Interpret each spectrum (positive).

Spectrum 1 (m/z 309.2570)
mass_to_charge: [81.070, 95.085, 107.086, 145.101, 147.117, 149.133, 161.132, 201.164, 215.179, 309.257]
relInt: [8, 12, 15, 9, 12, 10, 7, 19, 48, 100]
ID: Tentative composition C23H33+. Confidence 0.78. tR 7.1 min.
Assigned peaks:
- 309.257: C23H33+ (precursor)
- 215.179: C16H23+ (loss of C7H10)
- 201.164: C15H21+
- 161.132: C12H17+
- 149.133: C11H17+
- 147.117: C11H15+
- 145.101: C11H13+
- 107.086: C8H11+
- 95.085: C7H11+
- 81.070: C6H9+

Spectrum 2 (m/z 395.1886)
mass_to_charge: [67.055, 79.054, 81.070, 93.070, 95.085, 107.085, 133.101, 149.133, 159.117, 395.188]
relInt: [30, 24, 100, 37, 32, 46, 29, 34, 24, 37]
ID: Small ions: 159.117 C12H15+, 149.133 C11H17+, 133.101 C10H13+, 107.085 C8H11+, 95.085 C7H11+, 93.070 C7H9+, 81.070 C6H9+, 79.054 C6H7+, 67.055 C5H7+. Tentative formulas, best first: C21H31O5S+ (score 0.39, explains 93%). tR 5.6 min.

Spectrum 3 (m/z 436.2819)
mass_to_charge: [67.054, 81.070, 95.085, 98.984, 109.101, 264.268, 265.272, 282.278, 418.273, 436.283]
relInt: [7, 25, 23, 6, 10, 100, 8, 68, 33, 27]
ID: Tentatively the lipid LPE O-16:2 (C21H42NO6P, [M+H]+). Confidence 0.68. tR 6.0 min.
Assigned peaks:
- 436.283: C21H43NO6P+ (precursor)
- 418.273: C21H41NO5P+ (loss of H2O)
- 282.278: C18H36NO+
- 264.268: C18H34N+
- 109.101: C8H13+
- 98.984: H4O4P+
- 95.085: C7H11+
- 81.070: C6H9+
- 67.054: C5H7+

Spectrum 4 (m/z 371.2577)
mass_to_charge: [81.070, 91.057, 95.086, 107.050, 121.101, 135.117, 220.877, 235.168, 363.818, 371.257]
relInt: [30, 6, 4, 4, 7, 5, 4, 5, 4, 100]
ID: Tentative composition C24H35O3+. Confidence 0.87. tR 6.7 min.
Assigned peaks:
- 371.257: C24H35O3+ (precursor)
- 135.117: C10H15+
- 121.101: C9H13+
- 107.050: C7H7O+
- 95.086: C7H11+
- 81.070: C6H9+

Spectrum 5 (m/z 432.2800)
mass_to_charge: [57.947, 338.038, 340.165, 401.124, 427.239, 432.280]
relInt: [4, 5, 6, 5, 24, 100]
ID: Tentative composition C24H40NaO5+. The selected precursor is its M+1 isotope peak. tR 4.9 min.

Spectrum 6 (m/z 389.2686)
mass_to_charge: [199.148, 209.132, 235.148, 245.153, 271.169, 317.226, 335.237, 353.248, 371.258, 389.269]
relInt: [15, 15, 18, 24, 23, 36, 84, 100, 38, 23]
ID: [M+H-H2O]+ of C24H38O5, probably 7-Ketodeoxycholic acid, CC(CCC(=O)O)C1CCC2C3C(=O)CC4CC(O)CCC4(C)C3CC(O)C12C. Confidence 0.75. tR 4.6 min.
Ranked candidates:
- 7-Ketodeoxycholic acid, CC(CCC(=O)O)C1CCC2C3C(=O)CC4CC(O)CCC4(C)C3CC(O)C12C as [M+H-H2O]+ 0.75
- 9(11),(5beta)-Cholenic acid-3alpha-ol-12-one, CC(CCC(=O)O)C1CCC2C3CCC4CC(O)CCC4(C)C3=CC(=O)C12C as [M+H]+ 0.04
- other 0.21
Assigned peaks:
- 389.269: C24H37O4+ (precursor)
- 371.258: C24H35O3+ (loss of H2O)
- 353.248: C24H33O2+ (loss of 2 H2O)
- 335.237: C24H31O+ (loss of 3 H2O)
- 317.226: C24H29+ (loss of H8O4)
- 271.169: C18H23O2+
- 245.153: C16H21O2+
- 209.132: C16H17+
- 199.148: C15H19+

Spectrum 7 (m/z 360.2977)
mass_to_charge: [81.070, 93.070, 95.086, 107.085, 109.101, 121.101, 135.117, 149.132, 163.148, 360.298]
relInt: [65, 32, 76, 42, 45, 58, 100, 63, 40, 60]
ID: [M+H-H2O]+ of C24H40O3; a weak lead is Lithocholic acid, CC(CCC(=O)O)C1CCC2C3CCC4CC(O)CCC4(C)C3CCC12C or something close to it. The selected precursor is its M+1 isotope peak. Confidence 0.65. tR 6.6 min.

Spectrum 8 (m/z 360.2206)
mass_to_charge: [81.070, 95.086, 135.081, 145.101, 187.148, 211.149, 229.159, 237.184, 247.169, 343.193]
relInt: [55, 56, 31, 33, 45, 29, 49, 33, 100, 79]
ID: Tentative composition C18H34NO4S+. Confidence 0.76. tR 4.3 min.
Assigned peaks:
- 343.193: C18H31O4S+ (loss of NH3)
- 247.169: C16H23O2+
- 237.184: C15H25O2+
- 229.159: C16H21O+
- 211.149: C16H19+
- 187.148: C14H19+
- 145.101: C11H13+
- 135.081: C9H11O+
- 95.086: C7H11+
- 81.070: C6H9+

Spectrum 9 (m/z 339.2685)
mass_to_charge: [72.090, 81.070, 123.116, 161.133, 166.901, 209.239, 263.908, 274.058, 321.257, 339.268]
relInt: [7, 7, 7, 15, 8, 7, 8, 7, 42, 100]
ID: Tentative composition C24H35O+. This scan alone may not settle the call. Confidence 0.77. tR 6.9 min.
Ranked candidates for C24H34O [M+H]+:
- C=C1CCCCC1=CC=C1CCCC2(C)C1CCC2C(C)C=CC=O 0.06
- C=C1CC2(CC)C(CCC23OCCC3=C)C2CCC3=CCCCC3C12 0.05
- other 0.89
Assigned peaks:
- 339.268: C24H35O+ (precursor)
- 321.257: C24H33+ (loss of H2O)
- 161.133: C12H17+
- 123.116: C9H15+
- 81.070: C6H9+

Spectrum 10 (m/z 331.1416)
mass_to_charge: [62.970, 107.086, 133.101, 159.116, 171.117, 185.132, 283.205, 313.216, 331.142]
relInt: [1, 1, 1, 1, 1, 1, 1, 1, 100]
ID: Tentative composition C19H20N2NaO2+. Confidence 0.62. tR 4.2 min.
Assigned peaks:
- 331.142: C19H20N2NaO2+ (precursor)
- 185.132: C14H17+
- 171.117: C13H15+
- 159.116: C12H15+
- 133.101: C10H13+
- 107.086: C8H11+

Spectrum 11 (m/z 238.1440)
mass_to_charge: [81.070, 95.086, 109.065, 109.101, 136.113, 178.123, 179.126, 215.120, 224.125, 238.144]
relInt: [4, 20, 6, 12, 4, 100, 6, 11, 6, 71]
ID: Tentative composition C13H20NO3+. Confidence 0.58. tR 4.7 min.
Assigned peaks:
- 238.144: C13H20NO3+ (precursor)
- 178.123: C11H16NO+ (loss of C2H4O2)
- 136.113: C9H14N+
- 109.101: C8H13+
- 109.065: C7H9O+
- 95.086: C7H11+
- 81.070: C6H9+

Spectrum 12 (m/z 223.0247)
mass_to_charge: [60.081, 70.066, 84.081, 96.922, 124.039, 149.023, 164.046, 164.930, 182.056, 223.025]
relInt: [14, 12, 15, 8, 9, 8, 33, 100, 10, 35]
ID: Unknown. tR 0.3 min.

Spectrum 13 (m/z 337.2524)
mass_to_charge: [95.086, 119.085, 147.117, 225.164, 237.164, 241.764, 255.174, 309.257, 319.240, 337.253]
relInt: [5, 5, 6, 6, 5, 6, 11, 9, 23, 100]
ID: Ion formula C24H33O+; adduct and structure open. Confidence 0.96. tR 7.1 min.
Assigned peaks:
- 337.253: C24H33O+ (precursor)
- 309.257: C23H33+ (loss of CO)
- 255.174: C18H23O+ (loss of C6H10)
- 237.164: C18H21+
- 225.164: C17H21+
- 147.117: C11H15+
- 119.085: C9H11+
- 95.086: C7H11+

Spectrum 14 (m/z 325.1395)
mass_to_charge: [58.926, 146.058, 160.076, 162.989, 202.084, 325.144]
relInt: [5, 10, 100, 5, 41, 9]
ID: Tentative formulas, best first: C15H21N2O6+ (score 0.67, explains 81%). If right, neutral C15H20N2O6, [M+H]+. tR 3.2 min.

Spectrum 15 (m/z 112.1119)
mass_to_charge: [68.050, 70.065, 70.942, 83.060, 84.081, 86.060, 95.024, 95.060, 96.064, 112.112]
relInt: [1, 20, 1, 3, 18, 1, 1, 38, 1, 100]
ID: C7H14N+; most likely C7H13N as [M+H]+. No structure assigned. Confidence 0.77. tR 0.2 min.
Ranked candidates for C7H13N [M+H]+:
- Pyrrolizidine, C1CC2CCCN2C1 0.45
- other 0.55
Assigned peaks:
- 112.112: C7H14N+ (precursor)
- 84.081: C5H10N+ (loss of C2H4)
- 70.065: C4H8N+ (loss of C3H6)

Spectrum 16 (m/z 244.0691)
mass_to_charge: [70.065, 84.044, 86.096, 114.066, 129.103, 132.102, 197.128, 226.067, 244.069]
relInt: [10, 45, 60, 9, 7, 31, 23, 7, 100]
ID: Ion formula C10H11N3NaO3+; adduct and structure open. This ion alone may not settle the call. tR 0.7 min.

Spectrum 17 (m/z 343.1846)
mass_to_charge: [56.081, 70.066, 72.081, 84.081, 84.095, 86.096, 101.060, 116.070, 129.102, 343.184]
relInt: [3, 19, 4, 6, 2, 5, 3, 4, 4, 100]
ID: Small ions: 129.102 C6H13N2O+, 116.070 C5H10NO2+, 101.060 C5H9O2+, 86.096 C5H12N+, 84.081 C5H10N+, 72.081 C4H10N+, 70.066 C4H8N+. Commonly read as 86.096 (leucine or isoleucine immonium), 84.081 (lysine or pipecolate immonium), 70.066 (proline immonium), though other structures fit. tR 0.5 min.

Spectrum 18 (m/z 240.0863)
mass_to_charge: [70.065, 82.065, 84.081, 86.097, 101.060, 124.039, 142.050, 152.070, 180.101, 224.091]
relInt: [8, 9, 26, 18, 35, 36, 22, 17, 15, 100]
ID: Tentative composition C11H14NO5+. Confidence 0.86. tR 0.4 min.
Assigned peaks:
- 152.070: C8H10NO2+ (loss of C3H4O3)
- 142.050: C6H8NO3+ (loss of C5H6O2)
- 124.039: C6H6NO2+
- 101.060: C5H9O2+
- 84.081: C5H10N+
- 82.065: C5H8N+
- 70.065: C4H8N+

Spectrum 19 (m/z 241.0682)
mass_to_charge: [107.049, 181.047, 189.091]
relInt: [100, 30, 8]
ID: Tentative composition C9H14NaO6+. Confidence 0.55. tR 3.0 min.
Ranked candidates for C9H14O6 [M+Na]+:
- triacetin, CC(=O)OCC(COC(C)=O)OC(C)=O 0.32
- other 0.68
Assigned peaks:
- 181.047: C7H10NaO4+ (loss of C2H4O2)
- 107.049: C7H7O+

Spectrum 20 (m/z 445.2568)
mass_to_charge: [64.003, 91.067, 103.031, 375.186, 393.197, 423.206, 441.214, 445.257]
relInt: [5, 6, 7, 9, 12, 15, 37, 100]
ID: Tentative composition C24H38NaO6+. This scan alone may not settle the call. tR 4.1 min.

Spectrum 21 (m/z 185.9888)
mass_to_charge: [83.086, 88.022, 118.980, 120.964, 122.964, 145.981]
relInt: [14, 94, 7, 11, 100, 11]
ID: Reads as inorganic or metal-containing ion. Confidence 0.80. tR 9.2 min.

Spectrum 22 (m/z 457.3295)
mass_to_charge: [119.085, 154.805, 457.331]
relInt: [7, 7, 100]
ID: Tentative composition C29H45O4+. This scan alone may not settle the call. Confidence 0.74. tR 5.2 min.
Assigned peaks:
- 457.331: C29H45O4+ (precursor)
- 119.085: C9H11+

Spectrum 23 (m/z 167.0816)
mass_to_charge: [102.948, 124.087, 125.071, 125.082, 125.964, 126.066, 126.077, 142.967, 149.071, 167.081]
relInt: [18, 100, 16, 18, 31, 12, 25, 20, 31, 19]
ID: Tentative composition C8H11N2O2+. The call may need more than this one scan. Much of the strong signal is not assigned to this ion. tR 11.8 min.

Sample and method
Species: Rattus
Acquired on: Q Exactive
Preparation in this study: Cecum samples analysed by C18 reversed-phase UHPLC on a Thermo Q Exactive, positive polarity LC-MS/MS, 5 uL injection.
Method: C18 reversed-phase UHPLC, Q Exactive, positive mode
Material: cecum
Project: SEED - Rat Cecum
